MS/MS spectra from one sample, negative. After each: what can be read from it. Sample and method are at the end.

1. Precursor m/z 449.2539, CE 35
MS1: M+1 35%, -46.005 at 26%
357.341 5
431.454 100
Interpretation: Best ion formula, uncertain: C25H37O7-. Another ion of the same compound would help confirm this. Much of the strong signal is not assigned to this ion. tR 82.4 min.

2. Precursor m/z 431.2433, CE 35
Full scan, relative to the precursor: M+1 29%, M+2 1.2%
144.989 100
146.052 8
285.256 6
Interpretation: The ion is C25H35O6-. This scan alone may not settle the call. Much of the strong signal is not assigned to this ion. tR 82.1 min.

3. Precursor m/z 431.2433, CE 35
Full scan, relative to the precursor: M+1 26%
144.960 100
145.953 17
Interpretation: The ion is C25H35O6-. This scan alone may not settle the call. Much of the strong signal is not assigned to this ion. tR 82.1 min.

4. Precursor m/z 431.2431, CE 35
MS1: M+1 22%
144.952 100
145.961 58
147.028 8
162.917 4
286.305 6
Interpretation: The ion is C25H35O6-. This scan alone may not settle the call. Much of the strong signal is not assigned to this ion. tR 82.3 min.

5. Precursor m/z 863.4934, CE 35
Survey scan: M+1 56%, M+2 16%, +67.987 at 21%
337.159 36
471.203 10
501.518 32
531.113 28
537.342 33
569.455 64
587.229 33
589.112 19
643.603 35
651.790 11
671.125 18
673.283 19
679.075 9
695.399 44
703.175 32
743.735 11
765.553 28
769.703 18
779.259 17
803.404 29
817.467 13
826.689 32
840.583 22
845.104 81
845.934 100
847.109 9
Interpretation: Best ion formula, uncertain: C50H71O12-. Another ion of the same compound would help confirm this. Much of the strong signal is not assigned to this ion. tR 82.3 min.

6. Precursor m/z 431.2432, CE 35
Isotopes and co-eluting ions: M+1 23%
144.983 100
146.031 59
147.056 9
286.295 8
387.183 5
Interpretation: The ion is C25H35O6-. This scan alone may not settle the call. Much of the strong signal is not assigned to this ion. tR 82.2 min.

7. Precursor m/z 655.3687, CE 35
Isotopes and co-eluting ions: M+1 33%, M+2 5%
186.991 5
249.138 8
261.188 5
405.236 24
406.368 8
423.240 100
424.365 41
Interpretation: Best ion formula, uncertain: C34H55O12-. This scan alone may not settle the call. tR 82.1 min.
Peaks: 423.240 = C23H35O7-

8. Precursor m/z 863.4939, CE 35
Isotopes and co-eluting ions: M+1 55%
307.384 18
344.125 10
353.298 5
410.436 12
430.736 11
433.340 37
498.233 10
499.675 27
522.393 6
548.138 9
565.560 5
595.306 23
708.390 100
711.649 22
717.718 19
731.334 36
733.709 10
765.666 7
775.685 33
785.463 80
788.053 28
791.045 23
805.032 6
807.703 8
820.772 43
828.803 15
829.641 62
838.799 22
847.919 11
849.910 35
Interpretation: Best ion formula, uncertain: C50H71O12-. Another ion of the same compound would help confirm this. Much of the strong signal is not assigned to this ion. tR 82.4 min.

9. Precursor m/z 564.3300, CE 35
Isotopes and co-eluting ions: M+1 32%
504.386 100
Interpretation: Best ion formula, uncertain: C27H51NO9P-. This scan alone may not settle the call. Much of the strong signal is not assigned to this ion. tR 82.4 min.

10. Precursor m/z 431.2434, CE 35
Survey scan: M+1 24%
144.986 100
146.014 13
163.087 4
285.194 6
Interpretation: The ion is C25H35O6-. This scan alone may not settle the call. Much of the strong signal is not assigned to this ion. tR 82.1 min.

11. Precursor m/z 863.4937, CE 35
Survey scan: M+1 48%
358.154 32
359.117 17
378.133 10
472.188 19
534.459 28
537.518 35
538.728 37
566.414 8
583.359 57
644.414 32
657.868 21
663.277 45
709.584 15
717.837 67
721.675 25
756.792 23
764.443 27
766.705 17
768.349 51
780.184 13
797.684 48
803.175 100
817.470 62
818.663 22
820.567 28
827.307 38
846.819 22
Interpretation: Best ion formula, uncertain: C50H71O12-. Another ion of the same compound would help confirm this. Much of the strong signal is not assigned to this ion. tR 82.4 min.

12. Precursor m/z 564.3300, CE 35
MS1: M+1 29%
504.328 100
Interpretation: Best ion formula, uncertain: C27H51NO9P-. This scan alone may not settle the call. tR 82.5 min.

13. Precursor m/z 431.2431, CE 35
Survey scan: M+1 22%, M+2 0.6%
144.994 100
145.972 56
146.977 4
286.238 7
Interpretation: The ion is C25H35O6-. This scan alone may not settle the call. Much of the strong signal is not assigned to this ion. tR 82.3 min.

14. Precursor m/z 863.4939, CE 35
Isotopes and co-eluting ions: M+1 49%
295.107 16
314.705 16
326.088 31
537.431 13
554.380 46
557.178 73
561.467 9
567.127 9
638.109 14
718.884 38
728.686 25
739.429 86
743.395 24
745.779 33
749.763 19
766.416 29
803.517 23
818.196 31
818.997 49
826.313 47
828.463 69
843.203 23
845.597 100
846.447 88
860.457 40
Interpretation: Best ion formula, uncertain: C50H71O12-. Another ion of the same compound would help confirm this. Much of the strong signal is not assigned to this ion. tR 82.3 min.

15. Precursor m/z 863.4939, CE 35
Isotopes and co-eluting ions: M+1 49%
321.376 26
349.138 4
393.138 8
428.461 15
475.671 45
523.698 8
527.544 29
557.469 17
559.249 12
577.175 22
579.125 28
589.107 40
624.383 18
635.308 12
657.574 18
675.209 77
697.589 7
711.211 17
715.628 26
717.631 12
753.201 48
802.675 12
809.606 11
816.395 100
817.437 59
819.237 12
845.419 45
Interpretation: Best ion formula, uncertain: C50H71O12-. Another ion of the same compound would help confirm this. Much of the strong signal is not assigned to this ion. tR 82.3 min.

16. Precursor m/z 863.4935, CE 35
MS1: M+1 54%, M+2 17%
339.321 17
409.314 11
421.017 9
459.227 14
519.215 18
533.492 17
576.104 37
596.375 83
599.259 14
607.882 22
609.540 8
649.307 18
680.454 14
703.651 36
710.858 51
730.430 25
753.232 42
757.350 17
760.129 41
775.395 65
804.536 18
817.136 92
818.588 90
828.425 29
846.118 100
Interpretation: Best ion formula, uncertain: C50H71O12-. Another ion of the same compound would help confirm this. Much of the strong signal is not assigned to this ion. tR 82.3 min.

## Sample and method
Listed for the study as a whole: Petroselinum crispum, blank sample
Mass spectrometer: LTQ-FT (Thermo Fisher Scientific)
Run details: tissue: shoot; organism: Petroselinum crispum; cultivar: Paramount; treatment: cultivation shelf grown
Project: LC-MS analysis of parsley
